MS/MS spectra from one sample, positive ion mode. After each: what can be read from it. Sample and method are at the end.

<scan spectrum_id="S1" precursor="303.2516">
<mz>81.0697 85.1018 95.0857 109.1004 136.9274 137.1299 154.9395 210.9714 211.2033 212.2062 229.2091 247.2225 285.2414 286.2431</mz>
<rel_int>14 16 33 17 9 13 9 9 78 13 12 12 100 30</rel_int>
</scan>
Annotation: Tentatively the lipid MG 14:0 (C17H34O4, [M+H]+). A better scan would help confirm this. It comes off at 499 s.
Annotated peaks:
  285.2414 C17H33O3+ (loss of H2O)
  211.2033 C14H27O+ (loss of C3H8O3)
  109.1004 C8H13+
  95.0857 C7H11+
  85.1018 C6H13+
  81.0697 C6H9+

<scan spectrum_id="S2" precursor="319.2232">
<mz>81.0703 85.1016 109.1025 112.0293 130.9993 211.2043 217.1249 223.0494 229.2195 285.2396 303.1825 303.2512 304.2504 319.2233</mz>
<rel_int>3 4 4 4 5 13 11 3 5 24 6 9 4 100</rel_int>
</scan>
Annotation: Ion formula probably C20H31O3+. A better scan would help confirm this. It comes off at 500 s.

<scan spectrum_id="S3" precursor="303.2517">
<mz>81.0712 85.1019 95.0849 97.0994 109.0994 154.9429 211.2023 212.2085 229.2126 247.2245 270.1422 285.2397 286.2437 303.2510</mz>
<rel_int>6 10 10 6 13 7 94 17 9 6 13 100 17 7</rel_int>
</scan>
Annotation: Ion formula C17H35O4+; adduct and structure open. A better scan would help confirm this. Some main peaks are unassigned, so the spectrum may be mixed. It comes off at 500 s.

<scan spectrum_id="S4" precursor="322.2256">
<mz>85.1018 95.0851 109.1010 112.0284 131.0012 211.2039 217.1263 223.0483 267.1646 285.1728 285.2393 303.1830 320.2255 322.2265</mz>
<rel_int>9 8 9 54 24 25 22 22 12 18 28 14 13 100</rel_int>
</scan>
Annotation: By mass alone: 109.1010 C8H13+, 95.0851 C7H11+, 85.1018 C6H13+. Formula: undetermined. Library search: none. It comes off at 501 s.

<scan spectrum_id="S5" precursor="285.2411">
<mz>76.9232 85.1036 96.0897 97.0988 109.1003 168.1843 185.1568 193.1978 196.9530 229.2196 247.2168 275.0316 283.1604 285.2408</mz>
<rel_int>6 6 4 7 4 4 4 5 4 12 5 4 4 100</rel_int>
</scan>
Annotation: Ion formula probably C17H33O3+. A better scan would help confirm this. It comes off at 502 s.

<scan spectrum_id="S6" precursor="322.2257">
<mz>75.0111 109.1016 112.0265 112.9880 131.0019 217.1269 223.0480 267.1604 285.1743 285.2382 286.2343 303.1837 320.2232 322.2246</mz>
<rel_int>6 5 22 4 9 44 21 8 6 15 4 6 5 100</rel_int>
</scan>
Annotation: By mass alone: 109.1016 C8H13+. Formula: undetermined. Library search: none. It comes off at 502 s.

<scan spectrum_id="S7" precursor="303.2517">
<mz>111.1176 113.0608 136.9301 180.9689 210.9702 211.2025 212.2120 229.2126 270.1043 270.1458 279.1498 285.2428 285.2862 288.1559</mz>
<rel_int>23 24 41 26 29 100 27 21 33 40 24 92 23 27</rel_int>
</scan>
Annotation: Ion formula C17H35O4+; adduct and structure open. Some main peaks are unassigned, so the spectrum may be mixed. It comes off at 503 s.

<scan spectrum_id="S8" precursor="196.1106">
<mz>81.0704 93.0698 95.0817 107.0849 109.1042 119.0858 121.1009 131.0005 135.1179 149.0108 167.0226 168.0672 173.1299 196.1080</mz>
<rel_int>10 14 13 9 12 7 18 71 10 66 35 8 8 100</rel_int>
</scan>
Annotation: By mass alone: 121.1009 C9H13+, 119.0858 C9H11+, 93.0698 C7H9+, 81.0704 C6H9+. Formula: undetermined. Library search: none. It comes off at 504 s.

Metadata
Species: Mus musculus
Acquired on: maXis
Preparation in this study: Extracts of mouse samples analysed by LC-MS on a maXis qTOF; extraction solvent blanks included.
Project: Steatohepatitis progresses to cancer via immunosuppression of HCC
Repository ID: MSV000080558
